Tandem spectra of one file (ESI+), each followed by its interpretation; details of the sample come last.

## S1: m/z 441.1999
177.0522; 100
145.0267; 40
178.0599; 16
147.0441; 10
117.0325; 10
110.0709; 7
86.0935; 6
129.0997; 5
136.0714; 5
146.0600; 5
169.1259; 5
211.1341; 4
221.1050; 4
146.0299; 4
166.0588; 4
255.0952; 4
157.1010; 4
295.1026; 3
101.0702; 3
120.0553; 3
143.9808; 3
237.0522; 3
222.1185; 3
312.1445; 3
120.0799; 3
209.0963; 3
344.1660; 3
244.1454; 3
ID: Tentative composition C24H29N2O6+. Retention 4.1 min.

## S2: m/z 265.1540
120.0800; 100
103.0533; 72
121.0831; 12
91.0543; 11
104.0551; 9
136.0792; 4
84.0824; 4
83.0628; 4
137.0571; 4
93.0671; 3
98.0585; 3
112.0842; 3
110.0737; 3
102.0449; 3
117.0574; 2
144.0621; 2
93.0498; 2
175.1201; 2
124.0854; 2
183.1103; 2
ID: Ion C14H21N2O3+, likely [M+H]+ of C14H20N2O3; structure open. This scan alone may not settle the call. Estimated probability 0.85. Retention 2.7 min.
Peak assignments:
120.0800 = C8H10N+
103.0533 = C8H7+
91.0543 = C7H7+
Candidates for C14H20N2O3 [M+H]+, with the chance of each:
CC(C)NCC(=O)NC(Cc1ccccc1)C(=O)O, p=7%
Valylphenylalanine, CC(C)C(N)C(=O)NC(Cc1ccccc1)C(=O)O, p=5%
Phenylalanylvaline, CC(C)C(NC(=O)C(N)Cc1ccccc1)C(=O)O, p=4%
not listed, p=84%

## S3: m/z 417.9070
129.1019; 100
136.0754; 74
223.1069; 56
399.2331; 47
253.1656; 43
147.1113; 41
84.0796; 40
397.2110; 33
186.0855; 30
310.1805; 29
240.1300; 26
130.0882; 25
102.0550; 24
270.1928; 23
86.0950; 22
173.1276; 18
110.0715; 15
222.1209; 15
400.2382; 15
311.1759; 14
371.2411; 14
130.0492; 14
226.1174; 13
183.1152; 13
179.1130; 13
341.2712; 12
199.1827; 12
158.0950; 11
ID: Low-mass fragments fit 136.0754 C8H10NO+, 130.0492 C5H8NO3+, 102.0550 C4H8NO2+. Commonly read as 136.0754 (tyrosine immonium), though other structures fit. No confident formula. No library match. Retention 2.9 min.

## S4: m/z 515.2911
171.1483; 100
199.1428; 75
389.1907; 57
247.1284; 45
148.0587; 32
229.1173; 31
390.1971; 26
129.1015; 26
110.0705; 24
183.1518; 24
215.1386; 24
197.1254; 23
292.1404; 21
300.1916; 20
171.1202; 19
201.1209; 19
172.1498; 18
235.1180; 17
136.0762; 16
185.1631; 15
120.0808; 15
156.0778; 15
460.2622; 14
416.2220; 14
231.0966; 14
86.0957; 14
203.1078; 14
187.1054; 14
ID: Low-mass fragments fit 136.0762 C8H10NO+, 120.0808 C8H10N+, 110.0705 C5H8N3+, 86.0957 C5H12N+. Commonly read as 136.0762 (tyrosine immonium), 110.0705 (histidine immonium), though other structures fit. No confident formula. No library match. Retention 3.1 min.

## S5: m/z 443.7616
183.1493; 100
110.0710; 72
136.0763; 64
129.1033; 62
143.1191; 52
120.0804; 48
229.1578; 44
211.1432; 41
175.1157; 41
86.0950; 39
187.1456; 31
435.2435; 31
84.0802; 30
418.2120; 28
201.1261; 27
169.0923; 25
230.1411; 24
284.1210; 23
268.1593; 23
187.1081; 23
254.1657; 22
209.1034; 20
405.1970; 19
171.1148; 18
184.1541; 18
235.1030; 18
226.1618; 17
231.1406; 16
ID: Low-mass fragments fit 120.0804 C8H10N+, 84.0802 C5H10N+. Commonly read as 120.0804 (phenylalanine immonium), 84.0802 (lysine or pipecolate immonium), though other structures fit. No confident formula. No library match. Retention 3.4 min.

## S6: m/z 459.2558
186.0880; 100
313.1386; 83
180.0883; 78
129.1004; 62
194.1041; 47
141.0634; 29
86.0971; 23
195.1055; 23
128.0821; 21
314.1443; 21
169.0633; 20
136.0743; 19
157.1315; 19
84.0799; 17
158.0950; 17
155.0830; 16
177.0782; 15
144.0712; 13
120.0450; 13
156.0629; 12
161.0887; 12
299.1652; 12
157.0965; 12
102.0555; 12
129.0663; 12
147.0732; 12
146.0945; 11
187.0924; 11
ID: Tentative composition C19H35N6O7+. This scan alone may not settle the call. Estimated probability 0.70. Retention 2.6 min.
Peak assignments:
313.1386 = C14H21N2O6+
299.1652 = C8H23N6O6+
194.1041 = C8H12N5O+
180.0883 = C7H10N5O+
177.0782 = C10H11NO2+•
169.0633 = C10H7N3+•
157.0965 = C7H13N2O2+
156.0629 = C5H8N4O2+•
136.0743 = C6H8N4+•
129.0663 = C5H9N2O2+
128.0821 = C5H10N3O+
120.0450 = C7H6NO+
102.0555 = C4H8NO2+
86.0971 = C5H12N+
84.0799 = C5H10N+
Candidates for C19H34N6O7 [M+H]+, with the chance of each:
CC(C)CC(NC(=O)C(CCC(N)=O)NC(=O)C(CCC(N)=O)NC(=O)C(C)N)C(=O)O (in silico), p=9%
CCC(C)C(NC(=O)C(CCC(N)=O)NC(=O)C(CCC(N)=O)NC(=O)C(C)N)C(=O)O (in silico), p=3%
not listed, p=88%

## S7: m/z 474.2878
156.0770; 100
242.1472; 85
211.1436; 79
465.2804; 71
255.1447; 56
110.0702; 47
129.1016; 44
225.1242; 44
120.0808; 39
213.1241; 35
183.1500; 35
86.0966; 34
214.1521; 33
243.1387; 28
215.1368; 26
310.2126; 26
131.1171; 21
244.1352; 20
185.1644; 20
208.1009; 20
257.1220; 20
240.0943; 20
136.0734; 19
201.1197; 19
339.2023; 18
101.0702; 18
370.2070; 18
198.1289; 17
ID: Low-mass fragments fit 120.0808 C8H10N+, 110.0702 C5H8N3+, 101.0702 C4H9N2O+, 86.0966 C5H12N+. Commonly read as 120.0808 (phenylalanine immonium), 110.0702 (histidine immonium), 86.0966 (leucine or isoleucine immonium), though other structures fit. No confident formula. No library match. Retention 3.5 min.

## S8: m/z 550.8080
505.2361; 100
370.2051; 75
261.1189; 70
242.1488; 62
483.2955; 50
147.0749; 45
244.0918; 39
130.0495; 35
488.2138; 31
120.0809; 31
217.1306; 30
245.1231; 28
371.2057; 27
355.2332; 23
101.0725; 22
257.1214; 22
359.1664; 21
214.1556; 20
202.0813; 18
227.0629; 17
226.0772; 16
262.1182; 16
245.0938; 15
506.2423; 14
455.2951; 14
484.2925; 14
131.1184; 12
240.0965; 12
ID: Low-mass fragments fit 131.1184 C6H15N2O+, 130.0495 C5H8NO3+, 120.0809 C8H10N+. Commonly read as 120.0809 (phenylalanine immonium), though other structures fit. No confident formula. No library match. Retention 4.0 min.

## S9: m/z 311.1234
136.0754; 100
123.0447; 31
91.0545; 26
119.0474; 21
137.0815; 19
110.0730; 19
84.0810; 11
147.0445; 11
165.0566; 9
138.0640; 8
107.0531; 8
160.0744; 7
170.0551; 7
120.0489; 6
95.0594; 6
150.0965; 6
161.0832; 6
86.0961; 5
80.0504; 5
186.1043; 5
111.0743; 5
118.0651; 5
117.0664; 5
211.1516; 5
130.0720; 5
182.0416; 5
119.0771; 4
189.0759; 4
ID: Ion C14H19N2O6+, likely [M+H]+ of C14H18N2O6; structure open. Class: Carboxylic acids and derivatives. Estimated probability 0.86. Retention 2.5 min.
Peak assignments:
189.0759 = C8H13O5+
160.0744 = C10H10NO+
147.0445 = C9H7O2+
136.0754 = C8H10NO+
123.0447 = C7H7O2+
118.0651 = C8H8N+
117.0664 = C4H9N2O2+
95.0594 = C5H7N2+
91.0545 = C7H7+
86.0961 = C5H12N+
84.0810 = C5H10N+
Candidates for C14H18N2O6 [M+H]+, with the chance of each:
tyrosylglutamic acid, NC(Cc1ccc(O)cc1)C(=O)NC(CCC(=O)O)C(=O)O, p=16%
Glutamyltyrosine, NC(CCC(=O)NC(Cc1ccc(O)cc1)C(=O)O)C(=O)O, p=10%
not listed, p=74%

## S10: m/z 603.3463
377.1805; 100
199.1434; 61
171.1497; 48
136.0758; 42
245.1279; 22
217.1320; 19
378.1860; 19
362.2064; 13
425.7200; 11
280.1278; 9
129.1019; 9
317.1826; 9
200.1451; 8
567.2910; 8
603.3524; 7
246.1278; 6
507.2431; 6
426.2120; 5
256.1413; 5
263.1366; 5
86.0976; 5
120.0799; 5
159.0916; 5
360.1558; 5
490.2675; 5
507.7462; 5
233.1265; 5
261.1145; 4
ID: Low-mass fragments fit 171.1497 C9H19N2O+, 159.0916 C10H11N2+, 136.0758 C8H10NO+, 120.0799 C8H10N+. Commonly read as 136.0758 (tyrosine immonium), though other structures fit. No confident formula. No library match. Retention 3.8 min.

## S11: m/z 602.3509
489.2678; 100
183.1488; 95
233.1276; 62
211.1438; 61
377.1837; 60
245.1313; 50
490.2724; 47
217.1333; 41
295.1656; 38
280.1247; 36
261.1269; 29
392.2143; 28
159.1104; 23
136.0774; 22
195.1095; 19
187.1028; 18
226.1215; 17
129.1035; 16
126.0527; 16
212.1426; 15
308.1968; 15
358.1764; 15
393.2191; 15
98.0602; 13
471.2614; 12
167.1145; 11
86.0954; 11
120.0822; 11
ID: Tentative composition C31H48N5O7+. Estimated probability 0.54. Retention 3.9 min.
Peak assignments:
489.2678 = C25H37N4O6+
392.2143 = C15H30N5O7+
377.1837 = C20H27NO6+•
308.1968 = C16H26N3O3+
295.1656 = C15H23N2O4+
280.1247 = C8H18N5O6+
261.1269 = C19H17O+
245.1313 = C19H17+
233.1276 = C13H17N2O2+
226.1215 = C15H16NO+
217.1333 = C13H17N2O+
212.1426 = C15H18N+
211.1438 = C11H19N2O2+
183.1488 = C10H19N2O+
126.0527 = C4H6N4O+•
98.0602 = C5H8NO+
86.0954 = C5H12N+

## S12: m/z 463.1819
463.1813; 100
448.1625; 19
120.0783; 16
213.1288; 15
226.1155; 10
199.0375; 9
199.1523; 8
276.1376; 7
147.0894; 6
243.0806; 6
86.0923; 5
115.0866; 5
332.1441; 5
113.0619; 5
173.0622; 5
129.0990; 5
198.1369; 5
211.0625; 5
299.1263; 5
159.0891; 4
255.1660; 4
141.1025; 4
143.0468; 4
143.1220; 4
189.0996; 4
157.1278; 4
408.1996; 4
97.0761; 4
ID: Ion formula C24H28N2NaO6+; adduct and structure open. Class: Cinnamic acids and derivatives. Another ion of the same compound would help confirm this. Estimated probability 0.93. Retention 4.3 min.
Peak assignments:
463.1813 = C24H28N2NaO6+ precursor
332.1441 = C16H23NNaO5+
276.1376 = C19H18NO+
243.0806 = C18H11O+
211.0625 = C13H9NO2+•
199.0375 = C12H7O3+
189.0996 = C9H14N2NaO+
159.0891 = C8H12N2Na+
147.0894 = C7H12N2Na+
143.0468 = C8H8NaO+
141.1025 = C7H13N2O+
120.0783 = C6H11NNa+
115.0866 = C5H11N2O+
97.0761 = C5H9N2+

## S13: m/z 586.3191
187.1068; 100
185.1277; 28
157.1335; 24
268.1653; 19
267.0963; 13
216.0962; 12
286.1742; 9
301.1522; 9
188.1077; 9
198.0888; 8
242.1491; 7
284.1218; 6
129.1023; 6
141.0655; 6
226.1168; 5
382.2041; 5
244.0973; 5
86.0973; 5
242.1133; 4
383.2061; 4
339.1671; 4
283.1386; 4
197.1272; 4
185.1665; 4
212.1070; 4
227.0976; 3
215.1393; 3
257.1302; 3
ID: Ion C25H44N7O9+, likely [M+H]+ of C25H43N7O9; structure open. Class: Polypeptides. Estimated probability 0.89. Retention 2.8 min.
Peak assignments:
383.2061 = C20H31O7+
268.1653 = C13H22N3O3+
267.0963 = C12H15N2O5+
244.0973 = C14H14NO3+
242.1491 = C11H20N3O3+
187.1068 = C8H15N2O3+
185.1277 = C9H17N2O2+
157.1335 = C8H17N2O+
141.0655 = C6H9N2O2+
129.1023 = C6H13N2O+

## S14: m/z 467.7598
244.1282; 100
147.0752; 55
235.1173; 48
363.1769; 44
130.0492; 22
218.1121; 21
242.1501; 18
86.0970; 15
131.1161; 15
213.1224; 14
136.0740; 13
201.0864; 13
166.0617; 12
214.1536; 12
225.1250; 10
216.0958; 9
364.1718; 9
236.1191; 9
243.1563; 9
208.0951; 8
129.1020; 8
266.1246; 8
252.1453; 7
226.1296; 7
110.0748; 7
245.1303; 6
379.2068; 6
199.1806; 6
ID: Low-mass fragments fit 147.0752 C5H11N2O3+, 130.0492 C5H8NO3+, 129.1020 C6H13N2O+, 86.0970 C5H12N+. No confident formula. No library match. Retention 2.8 min.

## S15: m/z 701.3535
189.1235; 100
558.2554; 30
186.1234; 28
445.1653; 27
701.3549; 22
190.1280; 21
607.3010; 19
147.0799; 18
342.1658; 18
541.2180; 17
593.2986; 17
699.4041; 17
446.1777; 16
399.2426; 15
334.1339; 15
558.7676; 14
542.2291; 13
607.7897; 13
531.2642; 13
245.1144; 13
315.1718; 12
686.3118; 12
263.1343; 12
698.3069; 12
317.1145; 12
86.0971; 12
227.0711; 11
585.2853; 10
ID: Ranked ion formulas (unconfirmed): C40H47F2N4O5+ (83% of fragment height). If right, neutral C40H46F2N4O5, [M+H]+. If C40H47F2N4O5+: assigned ions: 558.2554 C33H34F2N3O3+, 542.2291 C37H30F2NO+, 541.2180 C34H31F2O4+, 245.1144 C16H15F2+, 189.1235 C8H17N2O3+, 186.1234 C8H16N3O2+, 147.0799 C10H11O+, 86.0971 C5H12N+. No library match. Retention 3.1 min.

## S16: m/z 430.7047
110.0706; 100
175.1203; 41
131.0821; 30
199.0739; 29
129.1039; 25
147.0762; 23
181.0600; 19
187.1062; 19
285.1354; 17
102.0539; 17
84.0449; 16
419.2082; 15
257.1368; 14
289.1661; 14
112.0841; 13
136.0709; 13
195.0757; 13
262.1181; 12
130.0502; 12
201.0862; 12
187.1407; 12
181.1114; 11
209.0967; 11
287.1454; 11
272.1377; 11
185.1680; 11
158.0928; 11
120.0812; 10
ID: Low-mass fragments fit 147.0762 C5H11N2O3+, 130.0502 C5H8NO3+, 120.0812 C8H10N+, 110.0706 C5H8N3+, 102.0539 C4H8NO2+, 84.0449 C4H6NO+. Commonly read as 110.0706 (histidine immonium), 84.0449 (glutamate or glutamine fragment), though other structures fit. No confident formula. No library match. Retention 2.7 min.

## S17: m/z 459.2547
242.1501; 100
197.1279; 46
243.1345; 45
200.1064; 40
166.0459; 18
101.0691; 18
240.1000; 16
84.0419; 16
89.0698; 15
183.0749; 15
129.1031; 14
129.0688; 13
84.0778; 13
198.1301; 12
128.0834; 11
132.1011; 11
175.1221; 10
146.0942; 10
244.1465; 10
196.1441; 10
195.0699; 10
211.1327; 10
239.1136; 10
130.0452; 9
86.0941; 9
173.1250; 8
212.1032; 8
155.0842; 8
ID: Ion C19H35N6O7+, likely [M+H]+ of C19H34N6O7; structure open. This scan alone may not settle the call. Estimated probability 0.86. Retention 2.4 min.
Peak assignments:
242.1501 = C11H20N3O3+
239.1136 = C10H15N4O3+
212.1032 = C9H14N3O3+
211.1327 = C12H19O3+
200.1064 = C13H14NO+
197.1279 = C10H17N2O2+
196.1441 = C10H18N3O+
183.0749 = C6H9N5O2+•
175.1221 = C11H15N2+
166.0459 = C3H8N3O5+
155.0842 = C12H11+
132.1011 = C6H14NO2+
129.0688 = C10H9+
Candidates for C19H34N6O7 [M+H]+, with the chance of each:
CC(C)CC(NC(=O)C(CCC(N)=O)NC(=O)C(CCC(N)=O)NC(=O)C(C)N)C(=O)O (in silico), p=12%
CCC(C)C(NC(=O)C(CCC(N)=O)NC(=O)C(CCC(N)=O)NC(=O)C(C)N)C(=O)O (in silico), p=4%
not listed, p=84%

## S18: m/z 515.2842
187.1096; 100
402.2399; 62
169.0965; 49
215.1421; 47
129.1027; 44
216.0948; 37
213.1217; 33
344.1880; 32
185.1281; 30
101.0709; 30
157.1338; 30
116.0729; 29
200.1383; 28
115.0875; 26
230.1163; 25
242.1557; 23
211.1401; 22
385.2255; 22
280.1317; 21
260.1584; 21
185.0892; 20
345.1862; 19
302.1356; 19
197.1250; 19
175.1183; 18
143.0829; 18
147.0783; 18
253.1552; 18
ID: Low-mass fragments fit 157.1338 C8H17N2O+, 129.1027 C6H13N2O+, 101.0709 C4H9N2O+. No confident formula. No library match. Retention 2.7 min.

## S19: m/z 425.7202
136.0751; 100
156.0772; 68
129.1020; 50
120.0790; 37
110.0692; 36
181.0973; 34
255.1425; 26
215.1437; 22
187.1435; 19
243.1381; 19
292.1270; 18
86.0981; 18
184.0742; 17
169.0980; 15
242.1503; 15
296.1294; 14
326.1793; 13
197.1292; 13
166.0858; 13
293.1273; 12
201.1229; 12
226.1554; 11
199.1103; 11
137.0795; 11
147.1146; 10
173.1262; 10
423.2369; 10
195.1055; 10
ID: Low-mass fragments fit 129.1020 C6H13N2O+. No confident formula. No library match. Retention 3.3 min.

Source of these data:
Sample origin: Mus musculus
MS platform: maXis
Sample: extract: methanol-water (7:3); health: healthy; background: antibiotic treated (ampicillin, vancomycin, neomycin, metronidazole); treatment: gavage of Glycocholic acid; material: stomach; method: C18 reverse phase, ESI positive, maXis Impact HD
Title: Antibiotic Mice All Tissue
Keywords: Antibiotics, Bile Acids, Mice tissue
